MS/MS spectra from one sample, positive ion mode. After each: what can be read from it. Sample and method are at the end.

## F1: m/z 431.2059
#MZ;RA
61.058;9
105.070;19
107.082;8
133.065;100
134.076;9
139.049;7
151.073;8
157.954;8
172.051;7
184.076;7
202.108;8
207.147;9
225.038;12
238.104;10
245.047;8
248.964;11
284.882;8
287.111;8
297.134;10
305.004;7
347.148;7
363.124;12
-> Ion formula probably C24H31O7+. Observed at 5.8 min.
Peak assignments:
- 105.070 C8H9+
- 133.065 C9H9O+
- 225.038 C10H9O6+
- 287.111 C13H19O7+
- 297.134 C15H21O6+
- 347.148 C19H23O6+ loss of C5H8O

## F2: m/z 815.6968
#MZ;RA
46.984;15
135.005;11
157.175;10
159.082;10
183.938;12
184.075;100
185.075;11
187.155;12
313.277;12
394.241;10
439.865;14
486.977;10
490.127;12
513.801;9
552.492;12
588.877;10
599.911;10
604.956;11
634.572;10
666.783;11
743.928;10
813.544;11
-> Probably SM 42:1;O2, C47H95N2O6P, as [M+H]+. Observed at 6.6 min.

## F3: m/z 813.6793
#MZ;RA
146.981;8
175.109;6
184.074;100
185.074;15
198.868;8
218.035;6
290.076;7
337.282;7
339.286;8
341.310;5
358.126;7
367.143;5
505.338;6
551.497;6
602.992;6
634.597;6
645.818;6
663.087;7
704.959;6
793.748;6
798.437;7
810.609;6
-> A weak lead: SM 42:2;O2, C47H93N2O6P, [M+H]+. Observed at 6.9 min.
Peak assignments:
- 290.076 C11H17NO6P+
- 337.282 C20H37N2O2+
- 339.286 C21H39O3+
- 505.338 C25H50N2O6P+

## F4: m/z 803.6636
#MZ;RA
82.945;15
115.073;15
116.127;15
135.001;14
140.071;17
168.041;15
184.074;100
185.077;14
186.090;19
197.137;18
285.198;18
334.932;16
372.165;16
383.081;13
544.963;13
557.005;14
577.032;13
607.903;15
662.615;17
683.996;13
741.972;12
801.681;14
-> Ion formula probably C45H92N2O7P+. Observed at 6.9 min.

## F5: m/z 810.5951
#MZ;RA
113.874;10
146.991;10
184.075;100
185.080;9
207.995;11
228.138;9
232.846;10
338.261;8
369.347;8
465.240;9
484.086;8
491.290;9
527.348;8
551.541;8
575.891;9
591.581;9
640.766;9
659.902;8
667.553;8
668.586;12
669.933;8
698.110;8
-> A weak lead: PC 38:4, C46H84NO8P, [M+H]+. Observed at 7.0 min.
Peak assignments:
- 228.138 C15H18NO+
- 369.347 C27H45+
- 527.348 C29H52O6P+
- 591.581 C43H75+

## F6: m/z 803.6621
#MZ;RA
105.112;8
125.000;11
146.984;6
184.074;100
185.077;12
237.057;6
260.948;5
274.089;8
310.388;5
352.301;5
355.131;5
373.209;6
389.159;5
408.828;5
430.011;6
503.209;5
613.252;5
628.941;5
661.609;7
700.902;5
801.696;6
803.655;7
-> Ion formula probably C45H92N2O7P+. Observed at 7.3 min.
Peak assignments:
- 125.000 C2H6O4P+
- 146.984 C4H4O4P+
- 352.301 C25H38N+
- 803.655 C45H92N2O7P+ precursor

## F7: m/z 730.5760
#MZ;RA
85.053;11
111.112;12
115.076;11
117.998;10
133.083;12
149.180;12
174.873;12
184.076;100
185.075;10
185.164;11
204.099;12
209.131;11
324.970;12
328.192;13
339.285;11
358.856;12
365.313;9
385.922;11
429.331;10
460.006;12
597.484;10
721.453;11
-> Ion formula probably C41H81NO7P+. Observed at 7.5 min.
Peak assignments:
- 115.076 C6H11O2+
- 204.099 C12H14NO2+
- 328.192 C20H26NO3+
- 339.285 C21H39O3+

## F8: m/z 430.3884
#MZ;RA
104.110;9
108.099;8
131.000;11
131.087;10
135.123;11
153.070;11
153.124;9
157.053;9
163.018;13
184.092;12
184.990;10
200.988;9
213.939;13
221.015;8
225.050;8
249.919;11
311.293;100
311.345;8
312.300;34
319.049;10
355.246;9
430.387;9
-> Ion formula probably C25H52NO4+. Observed at 7.9 min.
Peak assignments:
- 311.293 C20H39O2+
- 430.387 C25H52NO4+ precursor

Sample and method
Mass spectrometer: maXis
Run details: run type: blank
Title: 3D WinCF Tubes
